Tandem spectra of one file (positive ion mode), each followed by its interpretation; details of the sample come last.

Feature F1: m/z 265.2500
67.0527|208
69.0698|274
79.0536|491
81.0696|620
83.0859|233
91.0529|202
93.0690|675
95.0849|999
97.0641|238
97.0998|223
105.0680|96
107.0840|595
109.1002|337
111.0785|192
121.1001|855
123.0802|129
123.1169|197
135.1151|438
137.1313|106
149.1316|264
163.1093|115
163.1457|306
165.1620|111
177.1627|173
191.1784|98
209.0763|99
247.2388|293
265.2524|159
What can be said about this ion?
Mass differences fit H2O to 247.2388. Small ions: 95.0849 C7H11+, 79.0536 C6H7+. No formula scored well. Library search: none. It comes off at 7.6 min.

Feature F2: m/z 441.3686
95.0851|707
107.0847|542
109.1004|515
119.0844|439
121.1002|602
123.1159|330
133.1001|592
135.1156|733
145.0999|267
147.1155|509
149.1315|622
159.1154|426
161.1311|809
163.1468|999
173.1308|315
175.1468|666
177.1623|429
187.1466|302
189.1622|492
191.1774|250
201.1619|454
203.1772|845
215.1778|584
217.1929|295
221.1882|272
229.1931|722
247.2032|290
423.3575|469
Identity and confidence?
Mass differences fit H2O to 423.3575. Small ions: 95.0851 C7H11+. No formula scored well. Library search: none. It comes off at 7.7 min.

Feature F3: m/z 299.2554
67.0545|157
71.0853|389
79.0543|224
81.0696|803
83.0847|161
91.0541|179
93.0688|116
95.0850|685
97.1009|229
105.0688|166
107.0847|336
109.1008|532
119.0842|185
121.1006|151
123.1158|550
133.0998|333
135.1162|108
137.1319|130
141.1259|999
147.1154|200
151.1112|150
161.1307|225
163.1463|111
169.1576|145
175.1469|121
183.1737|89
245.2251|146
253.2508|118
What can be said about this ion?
Mass differences fit CH2O2 to 253.2508. Small ions: 97.1009 C7H13+, 95.0850 C7H11+, 91.0541 C7H7+, 81.0696 C6H9+, 79.0543 C6H7+, 71.0853 C5H11+, 67.0545 C5H7+. No formula scored well. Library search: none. It comes off at 7.8 min.

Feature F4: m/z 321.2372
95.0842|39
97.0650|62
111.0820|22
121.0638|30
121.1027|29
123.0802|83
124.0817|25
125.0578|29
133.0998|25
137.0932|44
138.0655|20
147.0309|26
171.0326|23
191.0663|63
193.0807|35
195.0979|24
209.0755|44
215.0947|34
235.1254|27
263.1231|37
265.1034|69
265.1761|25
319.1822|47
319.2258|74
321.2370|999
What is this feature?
Small ions: 138.0655 C6H8N3O+, 97.0650 C6H9O+. No formula scored well. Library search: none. It comes off at 7.8 min.

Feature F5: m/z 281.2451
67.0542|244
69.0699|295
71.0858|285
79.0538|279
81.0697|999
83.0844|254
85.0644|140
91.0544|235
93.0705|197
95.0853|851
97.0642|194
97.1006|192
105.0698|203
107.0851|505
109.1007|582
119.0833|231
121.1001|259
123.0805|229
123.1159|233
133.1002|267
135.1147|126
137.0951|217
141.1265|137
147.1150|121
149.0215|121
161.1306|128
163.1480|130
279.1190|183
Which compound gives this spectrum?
Small ions: 109.1007 C8H13+, 107.0851 C8H11+, 97.1006 C7H13+, 81.0697 C6H9+, 79.0538 C6H7+, 71.0858 C5H11+, 69.0699 C5H9+, 67.0542 C5H7+. No formula scored well. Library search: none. It comes off at 7.8 min.

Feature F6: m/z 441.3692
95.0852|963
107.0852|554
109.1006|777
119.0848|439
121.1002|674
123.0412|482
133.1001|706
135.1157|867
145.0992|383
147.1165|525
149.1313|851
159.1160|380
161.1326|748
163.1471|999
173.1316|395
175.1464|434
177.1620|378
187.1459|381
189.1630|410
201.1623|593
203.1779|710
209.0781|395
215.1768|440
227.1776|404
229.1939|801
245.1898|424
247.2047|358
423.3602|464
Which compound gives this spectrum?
Mass differences fit H2O to 423.3602. Small ions: 161.1326 C12H17+, 147.1165 C11H15+, 119.0848 C9H11+, 109.1006 C8H13+, 107.0852 C8H11+, 95.0852 C7H11+. No formula scored well. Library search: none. It comes off at 7.9 min.

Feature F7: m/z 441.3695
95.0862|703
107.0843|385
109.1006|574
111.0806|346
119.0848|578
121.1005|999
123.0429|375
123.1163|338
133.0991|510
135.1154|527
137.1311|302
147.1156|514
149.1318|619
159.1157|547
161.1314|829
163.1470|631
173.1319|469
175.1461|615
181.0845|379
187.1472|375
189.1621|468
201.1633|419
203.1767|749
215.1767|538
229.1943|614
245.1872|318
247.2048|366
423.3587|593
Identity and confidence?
Mass differences fit H2O to 423.3587. Small ions: 173.1319 C13H17+, 149.1318 C11H17+, 123.1163 C9H15+, 121.1005 C9H13+, 119.0848 C9H11+, 109.1006 C8H13+, 95.0862 C7H11+. No formula scored well. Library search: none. It comes off at 7.9 min.

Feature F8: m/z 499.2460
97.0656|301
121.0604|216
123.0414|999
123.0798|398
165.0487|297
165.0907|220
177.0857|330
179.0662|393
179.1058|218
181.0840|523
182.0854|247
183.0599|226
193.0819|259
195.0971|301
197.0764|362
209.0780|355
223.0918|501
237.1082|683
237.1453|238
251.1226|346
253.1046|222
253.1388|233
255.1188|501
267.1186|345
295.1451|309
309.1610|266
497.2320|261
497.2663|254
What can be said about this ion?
Small ions: 97.0656 C6H9O+. No formula scored well. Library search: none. It comes off at 8.0 min.

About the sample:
Source: Homo sapiens
Mass spectrometer: maXis
Sample metadata: extract: 90% ethanol, resuspended in 50% methanol; material: feces (swab extract); method: C18 RP-UHPLC, positive ESI, Bruker maXis Impact HD
Study: feeding study
